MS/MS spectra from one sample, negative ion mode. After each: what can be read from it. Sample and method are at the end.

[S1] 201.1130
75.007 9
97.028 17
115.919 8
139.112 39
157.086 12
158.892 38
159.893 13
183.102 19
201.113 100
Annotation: Ion formula probably C10H17O4-. A better scan would help confirm this. The spectrum may be mixed. It comes off at 16.2 min. CE 25.

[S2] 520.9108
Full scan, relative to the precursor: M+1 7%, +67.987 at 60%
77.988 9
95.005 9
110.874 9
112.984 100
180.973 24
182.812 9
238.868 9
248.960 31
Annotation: Likely inorganic or metal-containing ion. (p = 0.80). It comes off at 16.2 min. CE 25.

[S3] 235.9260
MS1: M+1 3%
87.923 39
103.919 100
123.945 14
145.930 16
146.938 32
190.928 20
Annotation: Likely inorganic or metal-containing ion. (p = 0.80). It comes off at 16.2 min. CE 25.

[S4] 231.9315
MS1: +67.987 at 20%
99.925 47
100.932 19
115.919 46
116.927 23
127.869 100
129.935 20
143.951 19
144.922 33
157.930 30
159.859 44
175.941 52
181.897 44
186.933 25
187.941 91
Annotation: Likely inorganic or metal-containing ion. (p = 0.80). It comes off at 16.2 min. CE 25.

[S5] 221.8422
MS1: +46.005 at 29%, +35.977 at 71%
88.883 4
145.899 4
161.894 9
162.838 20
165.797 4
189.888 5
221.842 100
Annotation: Likely inorganic or metal-containing ion. (p = 0.80). It comes off at 16.2 min. CE 25.

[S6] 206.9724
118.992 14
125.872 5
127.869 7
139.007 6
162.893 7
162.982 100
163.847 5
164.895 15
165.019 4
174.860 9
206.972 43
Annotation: Likely inorganic or metal-containing ion. (p = 0.80). It comes off at 16.2 min. CE 25.

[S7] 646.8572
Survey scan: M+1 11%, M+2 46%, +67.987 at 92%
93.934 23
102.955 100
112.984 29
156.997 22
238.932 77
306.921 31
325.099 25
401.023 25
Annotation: Likely inorganic or metal-containing ion. (p = 0.80). It comes off at 16.2 min. CE 25.

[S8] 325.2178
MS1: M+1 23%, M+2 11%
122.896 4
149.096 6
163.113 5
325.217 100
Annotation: Composition C22H29O2-; not identified further. A better scan would help confirm this. It comes off at 16.3 min. CE 25.

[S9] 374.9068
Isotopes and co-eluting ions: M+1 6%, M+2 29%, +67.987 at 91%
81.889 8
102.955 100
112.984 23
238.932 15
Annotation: Reads as salt cluster ion (C5H5O10ClNa5-). A better scan would help confirm this. (p = 0.95). It comes off at 16.3 min. CE 25.

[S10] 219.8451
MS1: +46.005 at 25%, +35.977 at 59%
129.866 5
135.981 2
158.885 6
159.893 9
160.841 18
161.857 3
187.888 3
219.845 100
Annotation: Likely inorganic or metal-containing ion. (p = 0.80). It comes off at 16.3 min. CE 25.

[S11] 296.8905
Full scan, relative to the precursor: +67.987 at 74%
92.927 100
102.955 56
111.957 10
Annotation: Reads as salt cluster ion (C3H3O6Cl2Na4-). A better scan would help confirm this. (p = 0.92). It comes off at 16.3 min. CE 25.

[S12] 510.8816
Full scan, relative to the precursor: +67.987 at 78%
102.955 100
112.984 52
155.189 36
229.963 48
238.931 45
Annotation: Likely inorganic or metal-containing ion. (p = 0.65). It comes off at 16.3 min. CE 25.

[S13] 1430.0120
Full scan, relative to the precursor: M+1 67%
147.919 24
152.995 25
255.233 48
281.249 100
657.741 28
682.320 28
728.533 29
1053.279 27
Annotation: Tentatively the lipid CL 70:3 (C79H148O17P2, [M-H]-). (p = 0.62). It comes off at 16.3 min. CE 25.
Fragment ions: m/z 152.995 C3H6O5P-; m/z 255.233 C16H31O2-; m/z 281.249 C18H33O2-

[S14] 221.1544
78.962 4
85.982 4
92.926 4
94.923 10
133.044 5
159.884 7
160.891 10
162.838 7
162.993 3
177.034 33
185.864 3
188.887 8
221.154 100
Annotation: Likely inorganic or metal-containing ion. A better scan would help confirm this. (p = 0.78) The spectrum may be mixed. It comes off at 16.3 min. CE 25.

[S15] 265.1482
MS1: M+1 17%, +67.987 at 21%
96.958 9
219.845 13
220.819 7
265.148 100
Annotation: Likely inorganic or metal-containing ion. (p = 0.80). It comes off at 16.3 min. CE 25.

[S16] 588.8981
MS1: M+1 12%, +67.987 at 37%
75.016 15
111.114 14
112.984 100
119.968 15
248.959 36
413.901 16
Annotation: Likely inorganic or metal-containing ion. (p = 0.65). It comes off at 16.3 min. CE 25.

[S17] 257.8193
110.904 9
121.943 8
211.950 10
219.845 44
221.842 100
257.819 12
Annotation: Likely inorganic or metal-containing ion. (p = 0.65). It comes off at 16.3 min. CE 25.

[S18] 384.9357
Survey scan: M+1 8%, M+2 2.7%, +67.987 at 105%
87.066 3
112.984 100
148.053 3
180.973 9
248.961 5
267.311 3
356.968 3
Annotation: Reads as salt cluster ion (C6O6F9Na2-). (p = 0.96). It comes off at 16.3 min. CE 25.

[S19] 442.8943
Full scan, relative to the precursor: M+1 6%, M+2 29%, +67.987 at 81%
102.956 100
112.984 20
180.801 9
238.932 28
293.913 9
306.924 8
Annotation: Likely inorganic or metal-containing ion. (p = 0.80). It comes off at 16.3 min. CE 25.

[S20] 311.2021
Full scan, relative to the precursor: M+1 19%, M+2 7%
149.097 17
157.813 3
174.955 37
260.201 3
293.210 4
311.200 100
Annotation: Ion formula probably C21H27O2-. It comes off at 16.3 min. CE 25.

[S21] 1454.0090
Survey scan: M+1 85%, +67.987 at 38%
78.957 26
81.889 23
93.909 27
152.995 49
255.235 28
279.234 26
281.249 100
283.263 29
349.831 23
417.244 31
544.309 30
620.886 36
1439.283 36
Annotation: Tentatively the lipid CL 70:2 (C79H150O17P2, [M+Na-2H]-). Another ion of the same compound would help confirm this. (p = 0.67). It comes off at 16.3 min. CE 25.
Fragment ions: m/z 279.234 C18H31O2-; m/z 281.249 C18H33O2-; m/z 283.263 C18H35O2-; m/z 417.244 C28H33O3-

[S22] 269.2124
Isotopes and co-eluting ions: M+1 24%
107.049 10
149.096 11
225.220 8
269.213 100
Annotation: Ion formula probably C16H29O3-. A better scan would help confirm this. It comes off at 16.3 min. CE 25.

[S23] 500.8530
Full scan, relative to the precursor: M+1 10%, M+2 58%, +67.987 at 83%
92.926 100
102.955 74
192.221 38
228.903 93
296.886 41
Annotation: Likely inorganic or metal-containing ion. (p = 0.80). It comes off at 16.4 min. CE 25.

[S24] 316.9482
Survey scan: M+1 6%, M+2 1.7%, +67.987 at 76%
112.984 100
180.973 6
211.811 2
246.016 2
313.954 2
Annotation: Likely inorganic or metal-containing ion. (p = 0.65). It comes off at 16.4 min. CE 25.

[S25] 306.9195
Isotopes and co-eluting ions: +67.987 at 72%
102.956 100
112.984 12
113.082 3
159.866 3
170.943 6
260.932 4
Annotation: Likely inorganic or metal-containing ion. (p = 0.80). It comes off at 16.4 min. CE 25.

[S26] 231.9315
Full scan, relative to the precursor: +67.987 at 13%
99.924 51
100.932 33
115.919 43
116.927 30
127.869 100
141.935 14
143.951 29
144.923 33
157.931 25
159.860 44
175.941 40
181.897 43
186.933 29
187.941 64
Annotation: Likely inorganic or metal-containing ion. (p = 0.80). It comes off at 16.4 min. CE 25.

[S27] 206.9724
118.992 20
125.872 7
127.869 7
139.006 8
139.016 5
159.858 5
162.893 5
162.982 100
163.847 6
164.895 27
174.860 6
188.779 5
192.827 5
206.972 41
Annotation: Likely inorganic or metal-containing ion. (p = 0.80). It comes off at 16.4 min. CE 25.

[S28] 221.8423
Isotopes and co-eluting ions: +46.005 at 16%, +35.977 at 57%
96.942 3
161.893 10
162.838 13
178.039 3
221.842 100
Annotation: Likely inorganic or metal-containing ion. (p = 0.65). It comes off at 16.4 min. CE 25.

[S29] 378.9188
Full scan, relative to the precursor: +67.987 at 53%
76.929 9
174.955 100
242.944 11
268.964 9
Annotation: Likely inorganic or metal-containing ion. (p = 0.65). It comes off at 16.4 min. CE 25.

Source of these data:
Organism or sample type: Homo sapiens
Instrument: Thermo Q Exactive Orbitrap
Preparation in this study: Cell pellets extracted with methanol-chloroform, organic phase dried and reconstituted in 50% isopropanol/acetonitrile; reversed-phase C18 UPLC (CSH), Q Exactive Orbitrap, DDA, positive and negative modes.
Sample metadata: extract: methanol-chloroform lipid extraction; strain: RCC4; genotype: STBD1 knockdown (shSTBD1); method: negative ion mode; medium: DMEM with 10% fetal bovine serum; material: renal cancer cells
Study: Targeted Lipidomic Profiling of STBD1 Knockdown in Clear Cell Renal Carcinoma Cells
